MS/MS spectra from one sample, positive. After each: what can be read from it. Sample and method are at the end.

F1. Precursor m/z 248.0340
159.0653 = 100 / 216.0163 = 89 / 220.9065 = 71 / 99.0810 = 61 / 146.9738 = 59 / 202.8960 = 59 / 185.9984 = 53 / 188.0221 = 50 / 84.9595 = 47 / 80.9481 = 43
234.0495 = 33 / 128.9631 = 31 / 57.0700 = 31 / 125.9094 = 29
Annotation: Likely inorganic or metal-containing ion. Confidence 0.80. The spectrum may be mixed. Elutes at 14.4 min. CE 32.

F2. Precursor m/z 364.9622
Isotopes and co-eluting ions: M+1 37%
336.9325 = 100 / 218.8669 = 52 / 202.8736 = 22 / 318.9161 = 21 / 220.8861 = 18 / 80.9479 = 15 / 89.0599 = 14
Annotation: Likely inorganic or metal-containing ion. Confidence 0.80. Elutes at 14.4 min. CE 32.

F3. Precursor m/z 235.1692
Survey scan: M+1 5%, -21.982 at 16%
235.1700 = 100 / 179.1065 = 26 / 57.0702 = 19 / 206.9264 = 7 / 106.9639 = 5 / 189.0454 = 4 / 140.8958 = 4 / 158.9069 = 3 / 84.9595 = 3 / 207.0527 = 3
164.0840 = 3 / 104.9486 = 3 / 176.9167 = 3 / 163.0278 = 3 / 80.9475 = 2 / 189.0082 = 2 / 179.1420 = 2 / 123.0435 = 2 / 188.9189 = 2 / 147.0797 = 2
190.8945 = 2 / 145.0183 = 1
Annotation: Likely formula C15H22O2 ([M+H]+, ion C15H23O2+). Confidence 0.82. Elutes at 14.4 min. CE 32.
Peak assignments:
  57.0702 C4H9+
  123.0435 C7H7O2+
  147.0797 C10H11O+ (C5H12O lost)
  164.0840 C10H12O2+•
  179.1065 C11H15O2+ (C4H8 lost)
  235.1700 C15H23O2+ precursor
Chance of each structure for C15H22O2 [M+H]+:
  Petasol, C=C(C)C1CC2(C)C(=CC1=O)CCC(O)C2C 21%
  3,5-Ditert-butyl-4-hydroxybenzaldehyde, CC(C)(C)c1cc(C=O)cc(C(C)(C)C)c1O 13%
  3,5-Di-tert-butylsalicylaldehyde, CC(C)(C)c1cc(C=O)c(O)c(C(C)(C)C)c1 3%
  not listed 63%

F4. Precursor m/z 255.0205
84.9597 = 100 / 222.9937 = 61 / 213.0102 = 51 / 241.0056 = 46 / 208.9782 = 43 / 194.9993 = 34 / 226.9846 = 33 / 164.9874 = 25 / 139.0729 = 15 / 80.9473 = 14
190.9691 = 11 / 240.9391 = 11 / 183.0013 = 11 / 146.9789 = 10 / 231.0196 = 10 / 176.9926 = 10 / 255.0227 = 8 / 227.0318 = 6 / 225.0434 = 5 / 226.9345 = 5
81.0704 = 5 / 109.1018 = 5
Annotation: Likely calcium adduct ion: CaC6H15O6S+. Confidence 0.57. The spectrum may be mixed. Elutes at 14.4 min. CE 32.

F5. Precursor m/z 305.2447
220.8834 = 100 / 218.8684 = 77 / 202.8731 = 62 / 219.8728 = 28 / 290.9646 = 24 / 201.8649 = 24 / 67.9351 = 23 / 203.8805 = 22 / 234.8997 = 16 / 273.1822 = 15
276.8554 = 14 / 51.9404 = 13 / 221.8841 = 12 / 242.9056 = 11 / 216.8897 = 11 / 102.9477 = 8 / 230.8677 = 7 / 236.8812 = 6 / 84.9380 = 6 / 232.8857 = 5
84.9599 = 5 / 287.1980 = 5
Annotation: Ion formula C18H34NaO2+; adduct and structure open. Another ion of the same compound would help confirm this. Some main peaks are unassigned, so the spectrum may be mixed. The spectrum may be mixed. Elutes at 14.4 min. CE 32.

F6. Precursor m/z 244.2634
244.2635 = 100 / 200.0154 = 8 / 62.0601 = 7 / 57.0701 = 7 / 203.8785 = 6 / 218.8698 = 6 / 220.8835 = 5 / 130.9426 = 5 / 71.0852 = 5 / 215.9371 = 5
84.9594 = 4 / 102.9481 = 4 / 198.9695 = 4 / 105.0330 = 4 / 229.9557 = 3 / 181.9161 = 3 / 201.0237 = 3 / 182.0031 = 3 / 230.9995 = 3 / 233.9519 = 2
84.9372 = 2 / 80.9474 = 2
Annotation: Likely formula C15H33NO ([M+H]+, ion C15H34NO+). Elutes at 14.4 min. CE 32.

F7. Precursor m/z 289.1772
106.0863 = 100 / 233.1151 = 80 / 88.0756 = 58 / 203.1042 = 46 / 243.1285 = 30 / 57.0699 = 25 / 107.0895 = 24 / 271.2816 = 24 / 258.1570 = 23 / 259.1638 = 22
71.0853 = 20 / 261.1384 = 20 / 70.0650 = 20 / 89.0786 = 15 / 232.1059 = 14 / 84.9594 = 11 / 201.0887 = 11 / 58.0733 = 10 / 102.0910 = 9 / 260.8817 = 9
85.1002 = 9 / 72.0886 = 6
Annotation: Neutral losses: C4H8 to 233.1151. By mass alone: 106.0863 C4H12NO2+, 88.0756 C4H10NO+, 71.0853 C5H11+, 70.0650 C4H8N+, 57.0699 C4H9+. Often a marker: 70.0650 (proline immonium); isomers are possible. The spectrum may be mixed. Elutes at 14.5 min. CE 32.

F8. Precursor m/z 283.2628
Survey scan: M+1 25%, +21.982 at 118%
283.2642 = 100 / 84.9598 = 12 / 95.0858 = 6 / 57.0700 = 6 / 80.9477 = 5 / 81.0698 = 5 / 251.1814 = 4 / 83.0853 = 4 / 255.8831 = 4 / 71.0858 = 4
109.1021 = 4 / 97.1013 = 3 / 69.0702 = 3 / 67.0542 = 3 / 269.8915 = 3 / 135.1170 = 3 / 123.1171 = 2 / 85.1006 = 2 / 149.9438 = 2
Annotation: Ion formula C18H35O2+; adduct and structure open. Confidence 1.00. Elutes at 14.4 min. CE 32.
Peak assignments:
  57.0700 C4H9+
  67.0542 C5H7+
  69.0702 C5H9+
  71.0858 C5H11+
  81.0698 C6H9+
  83.0853 C6H11+
  85.1006 C6H13+
  95.0858 C7H11+
  97.1013 C7H13+
  109.1021 C8H13+
  123.1171 C9H15+
  135.1170 C10H15+
  283.2642 C18H35O2+ precursor

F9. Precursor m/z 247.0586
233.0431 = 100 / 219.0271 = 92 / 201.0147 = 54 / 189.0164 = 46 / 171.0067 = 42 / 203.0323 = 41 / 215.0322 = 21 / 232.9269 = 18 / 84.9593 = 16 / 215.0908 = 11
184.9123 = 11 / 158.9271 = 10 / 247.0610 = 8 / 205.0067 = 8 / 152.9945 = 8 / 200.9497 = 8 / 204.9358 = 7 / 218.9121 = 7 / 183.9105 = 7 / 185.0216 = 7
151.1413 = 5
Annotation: Neutral losses: C2H4 to 219.0271. The spectrum may be mixed. Elutes at 14.4 min. CE 32.

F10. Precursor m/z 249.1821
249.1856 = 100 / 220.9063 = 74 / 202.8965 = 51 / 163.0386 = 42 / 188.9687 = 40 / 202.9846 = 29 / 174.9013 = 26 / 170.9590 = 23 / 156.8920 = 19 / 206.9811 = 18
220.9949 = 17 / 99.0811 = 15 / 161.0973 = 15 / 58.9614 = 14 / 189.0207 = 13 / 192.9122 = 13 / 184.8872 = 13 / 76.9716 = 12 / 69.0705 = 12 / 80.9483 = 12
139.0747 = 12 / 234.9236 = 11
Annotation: Likely inorganic or metal-containing ion. Confidence 0.80. The spectrum may be mixed. Elutes at 14.4 min. CE 32.

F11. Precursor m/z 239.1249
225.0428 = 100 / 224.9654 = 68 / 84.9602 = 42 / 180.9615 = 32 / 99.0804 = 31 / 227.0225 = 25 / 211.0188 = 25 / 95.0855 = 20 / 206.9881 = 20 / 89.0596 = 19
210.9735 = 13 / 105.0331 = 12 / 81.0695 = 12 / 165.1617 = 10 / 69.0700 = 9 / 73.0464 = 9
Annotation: Likely metal adduct ion. Confidence 0.93. The spectrum may be mixed. Elutes at 14.4 min. CE 32.

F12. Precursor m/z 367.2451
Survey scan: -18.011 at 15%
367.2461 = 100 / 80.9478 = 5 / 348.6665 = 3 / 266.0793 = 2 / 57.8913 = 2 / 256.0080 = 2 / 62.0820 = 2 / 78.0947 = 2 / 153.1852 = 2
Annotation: Tentative composition C19H36NaO5+. Another ion of the same compound would help confirm this. Elutes at 14.4 min. CE 32.

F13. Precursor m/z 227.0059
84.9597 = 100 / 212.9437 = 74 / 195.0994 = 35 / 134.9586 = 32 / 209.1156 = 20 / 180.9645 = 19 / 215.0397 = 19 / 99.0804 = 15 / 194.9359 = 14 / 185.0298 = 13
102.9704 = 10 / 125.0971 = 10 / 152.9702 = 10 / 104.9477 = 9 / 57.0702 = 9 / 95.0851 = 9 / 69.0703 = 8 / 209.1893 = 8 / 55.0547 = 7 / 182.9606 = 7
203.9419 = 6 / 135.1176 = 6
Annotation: No confident match or formula. The spectrum may be mixed. Elutes at 14.4 min. CE 32.

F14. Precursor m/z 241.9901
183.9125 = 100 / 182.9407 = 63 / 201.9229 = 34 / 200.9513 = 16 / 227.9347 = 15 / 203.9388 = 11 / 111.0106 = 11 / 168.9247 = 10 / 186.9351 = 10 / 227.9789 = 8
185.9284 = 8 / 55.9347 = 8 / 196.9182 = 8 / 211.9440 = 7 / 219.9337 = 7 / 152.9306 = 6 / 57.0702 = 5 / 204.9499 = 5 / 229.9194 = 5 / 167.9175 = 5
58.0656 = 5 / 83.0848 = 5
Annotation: Likely inorganic or metal-containing ion. Confidence 0.80. Elutes at 14.4 min. CE 32.

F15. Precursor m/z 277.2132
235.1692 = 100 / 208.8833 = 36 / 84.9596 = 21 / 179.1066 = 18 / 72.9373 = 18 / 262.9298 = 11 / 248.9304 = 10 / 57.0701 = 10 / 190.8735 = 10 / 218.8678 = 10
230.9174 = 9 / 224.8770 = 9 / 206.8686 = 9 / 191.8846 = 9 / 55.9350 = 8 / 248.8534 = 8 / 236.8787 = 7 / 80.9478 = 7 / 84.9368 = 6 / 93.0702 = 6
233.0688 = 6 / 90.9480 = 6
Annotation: By mass alone: 57.0701 C4H9+. The spectrum may be mixed. Elutes at 14.4 min. CE 32.

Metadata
Source: Homo sapiens
Mass spectrometer: Thermo Q Exactive HF-X Orbitrap
This injection: material: seminal plasma; birth outcome: Not-live birth; clinical group: normal semen quality; seminal quality: NSQ; chromatography: Reversed phase; Acquity UPLC HSS T3 C18 (100 x 2.1mm, 1.8um)
Dataset: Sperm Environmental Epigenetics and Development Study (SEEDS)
